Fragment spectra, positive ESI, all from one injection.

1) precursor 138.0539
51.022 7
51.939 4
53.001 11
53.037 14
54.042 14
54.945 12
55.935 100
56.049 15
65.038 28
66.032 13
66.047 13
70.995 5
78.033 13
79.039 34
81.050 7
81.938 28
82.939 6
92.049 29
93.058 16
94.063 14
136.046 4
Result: The ion is C7H8NO2+. Much of the strong signal is not assigned to this ion. It comes off at 1.0 min.

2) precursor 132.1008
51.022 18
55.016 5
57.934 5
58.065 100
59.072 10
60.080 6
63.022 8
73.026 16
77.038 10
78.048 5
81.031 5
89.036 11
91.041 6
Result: C6H14NO2+; most likely C6H13NO2 as [M+H]+. No structure assigned. Estimated probability 0.70. It comes off at 4.5 min.
Peaks:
  73.026 C3H5O2+ (C3H9N lost)
  63.022 C5H3+ (CH11NO2 lost)
  60.080 C3H10N+ (C3H4O2 lost)
  58.065 C3H8N+ (C3H6O2 lost)
  51.022 C4H3+ (C2H11NO2 lost)
Structure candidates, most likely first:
  Alanine betaine, CC(C(=O)[O-])[N+](C)(C)C as [M+H]+, p=32%
  (2-methoxy-2-oxoethyl)-trimethylazanium, COC(=O)C[N+](C)(C)C as [M]+, p=7%
  Beta-alanine betaine, C[N+](C)(C)CCC(=O)[O-] as [M+H]+, p=4%
  (3-hydroxy-2-oxopropyl)-trimethylazanium, C[N+](C)(C)CC(=O)CO as [M]+, p=4%
  other, p=53%

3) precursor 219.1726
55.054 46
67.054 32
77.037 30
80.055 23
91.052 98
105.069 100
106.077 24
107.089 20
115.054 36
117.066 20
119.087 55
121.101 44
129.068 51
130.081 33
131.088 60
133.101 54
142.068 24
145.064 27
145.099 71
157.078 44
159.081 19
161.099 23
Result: C15H23O+; most likely C15H22O as [M+H]+. No structure assigned. Much of the strong signal is not assigned to this ion. It comes off at 2.7 min.

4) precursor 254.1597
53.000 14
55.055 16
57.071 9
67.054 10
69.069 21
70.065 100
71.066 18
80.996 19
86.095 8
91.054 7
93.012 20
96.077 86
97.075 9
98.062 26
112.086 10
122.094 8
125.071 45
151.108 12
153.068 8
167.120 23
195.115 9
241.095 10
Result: Small ions: 86.095 C5H12N+, 70.065 C4H8N+, 69.069 C5H9+, 57.071 C4H9+, 55.055 C4H7+. No confident formula. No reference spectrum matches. It comes off at 2.9 min.

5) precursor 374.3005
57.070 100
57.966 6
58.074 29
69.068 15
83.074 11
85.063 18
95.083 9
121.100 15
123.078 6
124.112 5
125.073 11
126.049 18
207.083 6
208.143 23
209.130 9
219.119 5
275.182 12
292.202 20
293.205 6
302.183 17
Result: Small ions: 69.068 C5H9+, 57.070 C4H9+. Formula candidates: C24H40NO2+ 0.19. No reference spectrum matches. It comes off at 4.6 min.

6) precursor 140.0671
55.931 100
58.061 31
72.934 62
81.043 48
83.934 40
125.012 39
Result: The ion is C5H11NNaO2+. This ion alone may not settle the call. Much of the strong signal is not assigned to this ion. It comes off at 1.2 min.

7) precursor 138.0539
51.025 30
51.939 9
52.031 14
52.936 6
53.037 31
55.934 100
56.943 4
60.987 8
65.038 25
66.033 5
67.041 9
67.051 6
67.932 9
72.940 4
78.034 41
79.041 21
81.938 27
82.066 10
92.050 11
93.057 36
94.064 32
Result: The ion is C7H8NO2+. Likely class: Pyridines and derivatives. A better scan would help confirm this. Estimated probability 0.98. It comes off at 2.4 min.
Peaks:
  94.064 C6H8N+ (CO2 lost)
  92.050 C6H6N+ (CH2O2 lost)
  82.066 C5H8N+ (C2O2 lost)
  78.034 C5H4N+ (C2H4O2 lost)
  66.033 C4H4N+ (C3H4O2 lost)
  65.038 C5H5+ (C2H3NO2 lost)
  53.037 C4H5+ (C3H3NO2 lost)

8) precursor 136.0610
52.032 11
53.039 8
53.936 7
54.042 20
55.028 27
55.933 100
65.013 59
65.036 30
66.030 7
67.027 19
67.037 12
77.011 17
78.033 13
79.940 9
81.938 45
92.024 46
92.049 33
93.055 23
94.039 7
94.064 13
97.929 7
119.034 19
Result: The ion is C5H6N5+. Much of the strong signal is not assigned to this ion. It comes off at 0.3 min.

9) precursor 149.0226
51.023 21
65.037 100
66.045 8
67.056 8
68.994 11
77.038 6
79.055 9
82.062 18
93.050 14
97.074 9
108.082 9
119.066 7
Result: The ion is C8H5O3+. A better scan would help confirm this. Estimated probability 0.98. It comes off at 4.0 min.
Peaks:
  77.038 C6H5+ (C2O3 lost)
  65.037 C5H5+ (C3O3 lost)
  51.023 C4H3+ (C4H2O3 lost)

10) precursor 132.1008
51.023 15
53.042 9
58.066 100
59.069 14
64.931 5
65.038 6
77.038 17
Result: C6H14NO2+; most likely C6H13NO2 as [M+H]+. No structure assigned. Estimated probability 0.88. It comes off at 2.2 min.
Peaks:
  65.038 C5H5+ (CH9NO2 lost)
  58.066 C3H8N+ (C3H6O2 lost)
  51.023 C4H3+ (C2H11NO2 lost)

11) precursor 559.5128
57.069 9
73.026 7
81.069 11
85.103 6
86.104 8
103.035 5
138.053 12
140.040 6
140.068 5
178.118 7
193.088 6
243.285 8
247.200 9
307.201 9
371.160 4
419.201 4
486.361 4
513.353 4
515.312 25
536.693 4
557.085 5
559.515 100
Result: Small ions: 73.026 C3H5O2+, 57.069 C4H9+. No confident formula. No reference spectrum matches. It comes off at 4.0 min.

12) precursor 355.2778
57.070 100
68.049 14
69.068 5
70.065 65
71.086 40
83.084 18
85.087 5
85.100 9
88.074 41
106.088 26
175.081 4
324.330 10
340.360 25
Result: Small ions: 88.074 C4H10NO+, 85.100 C6H13+, 83.084 C6H11+, 71.086 C5H11+, 70.065 C4H8N+, 69.068 C5H9+, 57.070 C4H9+. No confident formula. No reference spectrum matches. It comes off at 4.3 min.

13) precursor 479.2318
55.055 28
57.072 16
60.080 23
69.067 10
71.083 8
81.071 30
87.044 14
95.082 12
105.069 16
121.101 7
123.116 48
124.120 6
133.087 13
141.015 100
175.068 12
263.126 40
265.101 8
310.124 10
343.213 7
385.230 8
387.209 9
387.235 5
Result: Small ions: 87.044 C4H7O2+, 81.071 C6H9+, 60.080 C3H10N+, 55.055 C4H7+. No confident formula. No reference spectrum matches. It comes off at 4.2 min.

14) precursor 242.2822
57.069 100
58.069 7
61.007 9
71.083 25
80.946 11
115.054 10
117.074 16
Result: The ion is C16H36N+. Likely class: Organonitrogen compounds. A better scan would help confirm this. Estimated probability 0.97. It comes off at 3.7 min.
Peaks:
  57.069 C4H9+ (C12H27N lost)

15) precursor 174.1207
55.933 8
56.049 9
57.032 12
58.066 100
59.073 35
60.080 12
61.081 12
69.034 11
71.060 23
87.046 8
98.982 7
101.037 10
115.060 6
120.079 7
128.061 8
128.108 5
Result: Ion formula probably C7H16N3O2+. Estimated probability 0.83. It comes off at 3.2 min.
Peaks:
  71.060 C3H7N2+ (C4H9NO2 lost)
  69.034 C4H5O+ (C3H11N3O lost)
  60.080 C3H10N+ (C4H6N2O2 lost)
  58.066 C3H8N+ (C4H8N2O2 lost)
  57.032 C3H5O+ (C4H11N3O lost)
  56.049 C3H6N+ (C4H10N2O2 lost)

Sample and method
The study covers: Scopulariopsis sp, Beauveria sp.
Mass spectrometer: 6545 Quadrupole Time-of-Flight
Run details: material: fungal culture extract; strain: CMB-F281; extract: ethyl acetate
Dataset: FISH LIBRARY Lipodepsipeptides
Accession: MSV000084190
